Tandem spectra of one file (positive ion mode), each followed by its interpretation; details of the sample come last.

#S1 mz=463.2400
(73.047) 710
(74.060) 432 C3H8NO+
(86.097) 999 C5H12N+
(91.058) 278
(112.896) 374
(231.098) 537 C9H15N2O5+
(249.109) 979 C9H17N2O6+
(314.136) 264 C13H20N3O6+
(360.030) 765
(430.092) 394
Call: Ion formula probably C19H35N4O9+. Estimated probability 0.53. Retention 353 s. CE 35.

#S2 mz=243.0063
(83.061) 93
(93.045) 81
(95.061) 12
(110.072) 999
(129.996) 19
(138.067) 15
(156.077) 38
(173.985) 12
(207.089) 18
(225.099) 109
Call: Unknown. The spectrum may be mixed. Retention 368 s. CE 35.

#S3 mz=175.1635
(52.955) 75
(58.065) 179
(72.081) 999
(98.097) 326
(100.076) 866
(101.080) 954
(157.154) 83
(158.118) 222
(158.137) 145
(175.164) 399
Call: Tentatively N-[3-(3-aminopropylamino)propyl]acetamide, CC(=O)NCCCNCCCN (C8H19N3O, [M+H]+). Likely class: Carboxylic acids and derivatives. The selected precursor is its M+1 isotope peak. Estimated probability 0.59. The spectrum may be mixed. Retention 340 s. CE 35.

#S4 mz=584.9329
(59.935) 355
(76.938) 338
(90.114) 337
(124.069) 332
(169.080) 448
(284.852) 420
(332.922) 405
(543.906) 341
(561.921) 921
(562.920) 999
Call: Reads as inorganic or metal-containing ion. Estimated probability 0.65. Retention 288 s. CE 35.

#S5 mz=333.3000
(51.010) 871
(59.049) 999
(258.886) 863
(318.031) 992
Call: Ion formula probably C19H41O4+. Much of the strong signal is not assigned to this ion. Retention 1022 s. CE 35.

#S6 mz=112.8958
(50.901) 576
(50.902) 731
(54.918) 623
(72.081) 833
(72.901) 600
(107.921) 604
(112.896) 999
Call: Reads as inorganic or metal-containing ion. Estimated probability 0.65. Retention 500 s. CE 35.

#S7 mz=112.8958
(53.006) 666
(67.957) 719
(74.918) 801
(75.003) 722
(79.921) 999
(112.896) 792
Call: Reads as inorganic or metal-containing ion. Estimated probability 0.65. Retention 755 s. CE 35.

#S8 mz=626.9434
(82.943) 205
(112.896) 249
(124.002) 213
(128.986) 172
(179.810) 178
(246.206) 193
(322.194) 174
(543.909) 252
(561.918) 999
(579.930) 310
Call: Reads as inorganic or metal-containing ion. Estimated probability 0.65. Retention 351 s. CE 35.

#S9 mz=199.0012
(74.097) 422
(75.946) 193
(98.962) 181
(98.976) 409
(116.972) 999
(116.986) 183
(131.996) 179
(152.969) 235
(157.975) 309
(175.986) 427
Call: Reads as inorganic or metal-containing ion. Estimated probability 0.80. The spectrum may be mixed. Retention 646 s. CE 35.

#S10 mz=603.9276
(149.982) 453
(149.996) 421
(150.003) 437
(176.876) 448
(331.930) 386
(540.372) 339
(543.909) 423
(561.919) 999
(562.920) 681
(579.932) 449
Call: Reads as inorganic or metal-containing ion. Estimated probability 0.65. Retention 583 s. CE 35.

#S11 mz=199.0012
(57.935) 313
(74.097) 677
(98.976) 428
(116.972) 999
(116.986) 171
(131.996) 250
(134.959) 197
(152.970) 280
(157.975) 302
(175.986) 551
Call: Reads as inorganic or metal-containing ion. Estimated probability 0.80. The spectrum may be mixed. Retention 602 s. CE 35.

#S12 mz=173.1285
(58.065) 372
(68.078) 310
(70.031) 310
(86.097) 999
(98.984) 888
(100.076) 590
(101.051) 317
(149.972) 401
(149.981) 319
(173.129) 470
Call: Ion formula probably C8H17N2O2+. Much of the strong signal is not assigned to this ion. The spectrum may be mixed. Retention 328 s. CE 35.

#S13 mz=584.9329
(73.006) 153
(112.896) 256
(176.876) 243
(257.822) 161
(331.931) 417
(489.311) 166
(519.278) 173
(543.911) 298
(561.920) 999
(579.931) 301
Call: Reads as inorganic or metal-containing ion. Estimated probability 0.80. Retention 614 s. CE 35.

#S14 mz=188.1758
(60.887) 142
(72.081) 999 C4H10N+ from *CCCCN
(100.076) 644 C5H10NO+ from *CCCNC(C)=O
(114.894) 134
(149.970) 175
(149.977) 162
(149.984) 144
(149.998) 235
(171.150) 237 C9H19N2O+
Call: Likely N1-Acetylspermidine, CC(=O)NCCCNCCCCN (C9H21N3O, [M+H]+). Likely class: Carboximidic acids and derivatives. A better scan would help confirm this. Estimated probability 0.83. Retention 760 s. CE 35.
Structure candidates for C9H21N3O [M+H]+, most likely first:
83% N1-Acetylspermidine, CC(=O)NCCCNCCCCN
17% not listed

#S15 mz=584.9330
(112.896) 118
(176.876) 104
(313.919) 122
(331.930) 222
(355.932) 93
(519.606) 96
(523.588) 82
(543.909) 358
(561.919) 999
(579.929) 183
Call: Reads as inorganic or metal-containing ion. Estimated probability 0.80. Retention 576 s. CE 35.

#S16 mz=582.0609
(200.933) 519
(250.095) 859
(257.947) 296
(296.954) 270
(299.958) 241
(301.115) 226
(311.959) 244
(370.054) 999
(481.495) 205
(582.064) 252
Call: Likely Adenosine 5'-diphosphoribose, Nc1ncnc2c1ncn2C1OC(COP(=O)(O)OP(=O)(O)OCC2OC(O)C(O)C2O)C(O)C1O or a close isomer (C15H23N5O14P2, [M+Na]+). Likely class: Purine nucleotides. Estimated probability 0.79. Retention 365 s. CE 35.
Structure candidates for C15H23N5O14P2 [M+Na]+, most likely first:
29% Adenosine 5'-diphosphoribose, Nc1ncnc2c1ncn2C1OC(COP(=O)(O)OP(=O)(O)OCC2OC(O)C(O)C2O)C(O)C1O
24% ribofuranosyl-ADP, Nc1ncnc2c1ncn2C1OC(COP(=O)(O)OP(=O)(O)OC2OC(CO)C(O)C2O)C(O)C1O
6% Nc1ncnc2c1ncn2C1OC(COP(=O)(OC2OC(CO)C(O)C2O)OP(=O)(O)O)C(O)C1O
6% Nc1ncnc2c1ncn2C1OC(COP(=O)(O)OP(=O)(O)OCC(=O)C(O)C(O)CO)C(O)C1O
35% not listed

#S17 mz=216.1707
(67.832) 65
(87.380) 68
(91.736) 64
(92.977) 77
(100.076) 999 C5H10NO+
(114.394) 66
(121.524) 75
(128.508) 70
(162.778) 69
(216.172) 210 C10H22N3O2+ precursor
Call: The ion is C10H22N3O2+. A better scan would help confirm this. Estimated probability 0.98. Retention 415 s. CE 35.

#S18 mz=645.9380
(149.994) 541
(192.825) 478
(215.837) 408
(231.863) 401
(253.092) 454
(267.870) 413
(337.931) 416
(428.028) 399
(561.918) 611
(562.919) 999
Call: Reads as inorganic or metal-containing ion. Estimated probability 0.65. Retention 577 s. CE 35.

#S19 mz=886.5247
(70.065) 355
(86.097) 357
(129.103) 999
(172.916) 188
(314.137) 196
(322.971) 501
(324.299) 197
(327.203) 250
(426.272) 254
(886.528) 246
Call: No confident match or formula. Retention 328 s. CE 35.

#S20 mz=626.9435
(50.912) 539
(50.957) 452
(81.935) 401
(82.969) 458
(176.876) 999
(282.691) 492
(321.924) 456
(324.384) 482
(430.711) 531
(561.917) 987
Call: Reads as inorganic or metal-containing ion. Estimated probability 0.65. Retention 666 s. CE 35.

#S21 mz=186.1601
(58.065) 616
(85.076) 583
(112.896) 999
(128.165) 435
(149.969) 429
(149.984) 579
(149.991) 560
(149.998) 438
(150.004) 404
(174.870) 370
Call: The ion is C9H20N3O+. A better scan would help confirm this. Much of the strong signal is not assigned to this ion. Retention 661 s. CE 35.

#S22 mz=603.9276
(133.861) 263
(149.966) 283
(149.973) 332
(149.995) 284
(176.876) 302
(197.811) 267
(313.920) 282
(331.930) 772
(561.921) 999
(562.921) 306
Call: Reads as inorganic or metal-containing ion. Estimated probability 0.65. Retention 630 s. CE 35.

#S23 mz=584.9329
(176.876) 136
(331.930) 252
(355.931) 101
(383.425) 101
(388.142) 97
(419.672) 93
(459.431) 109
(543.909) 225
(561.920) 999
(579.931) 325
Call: Reads as inorganic or metal-containing ion. Estimated probability 0.80. Retention 635 s. CE 35.

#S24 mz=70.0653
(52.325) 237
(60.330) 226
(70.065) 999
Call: Ion formula probably C4H8N+. Possibly formed in the source. Retention 519 s. CE 35.

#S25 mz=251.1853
(57.034) 212 C3H5O+
(57.902) 42
(59.050) 999 C3H7O+
(83.089) 49
(120.840) 44
(142.855) 49
(208.918) 46
(217.110) 47
Call: Tentatively Tetrapropylene glycol, CC(O)COC(C)COC(C)COC(C)CO (C12H26O5, [M+H]+). Likely class: Organooxygen compounds. Estimated probability 0.67. Retention 493 s. CE 35.
Structure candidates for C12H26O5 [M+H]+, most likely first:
67% Tetrapropylene glycol, CC(O)COC(C)COC(C)COC(C)CO
4% CC(O)COC(C)COCC(C)OCC(C)O
29% not listed

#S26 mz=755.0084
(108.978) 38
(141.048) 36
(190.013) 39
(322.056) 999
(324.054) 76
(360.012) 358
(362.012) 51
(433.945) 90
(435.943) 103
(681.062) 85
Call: Unassigned. Retention 290 s. CE 35.

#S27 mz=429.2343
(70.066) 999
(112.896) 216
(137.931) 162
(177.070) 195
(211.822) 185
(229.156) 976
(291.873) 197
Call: Tentative formulas, best first: C19H33N4O7+ (score 0.17, explains 58%). Retention 354 s. CE 35.

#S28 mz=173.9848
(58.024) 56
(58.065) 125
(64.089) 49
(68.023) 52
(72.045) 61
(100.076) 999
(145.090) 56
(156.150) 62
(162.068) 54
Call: Not annotated. The spectrum may be mixed. Retention 568 s. CE 35.

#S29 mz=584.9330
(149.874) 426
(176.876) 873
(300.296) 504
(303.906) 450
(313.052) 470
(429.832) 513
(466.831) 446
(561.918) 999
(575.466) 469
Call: Reads as inorganic or metal-containing ion. Estimated probability 0.65. Retention 791 s. CE 35.

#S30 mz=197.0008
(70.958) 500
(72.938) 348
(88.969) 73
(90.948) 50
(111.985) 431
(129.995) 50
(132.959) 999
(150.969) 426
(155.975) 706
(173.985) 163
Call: Reads as inorganic or metal-containing ion. Estimated probability 0.80. Retention 588 s. CE 35.

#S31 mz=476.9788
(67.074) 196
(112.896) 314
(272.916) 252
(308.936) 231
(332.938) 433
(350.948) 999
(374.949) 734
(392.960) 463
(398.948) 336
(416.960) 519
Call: Reads as inorganic or metal-containing ion. Estimated probability 0.65. Retention 598 s. CE 35.

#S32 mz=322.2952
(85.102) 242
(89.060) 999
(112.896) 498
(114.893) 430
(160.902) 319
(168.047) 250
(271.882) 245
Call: Unknown. Retention 1005 s. CE 35.

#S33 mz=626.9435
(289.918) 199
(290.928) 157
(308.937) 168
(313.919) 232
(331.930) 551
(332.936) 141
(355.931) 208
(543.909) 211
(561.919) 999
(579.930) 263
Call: Reads as inorganic or metal-containing ion. Estimated probability 0.80. Retention 576 s. CE 35.

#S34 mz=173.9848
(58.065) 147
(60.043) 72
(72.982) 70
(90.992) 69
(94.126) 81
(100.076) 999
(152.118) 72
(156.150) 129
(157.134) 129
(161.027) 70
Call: Unassigned. The spectrum may be mixed. Retention 635 s. CE 35.

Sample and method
Species: Vibrio cholerae
Mass spectrometer: Thermo Fusion Orbitrap
Material: bacterial cells
Method: hilic pos
Strain: N16961 background
Run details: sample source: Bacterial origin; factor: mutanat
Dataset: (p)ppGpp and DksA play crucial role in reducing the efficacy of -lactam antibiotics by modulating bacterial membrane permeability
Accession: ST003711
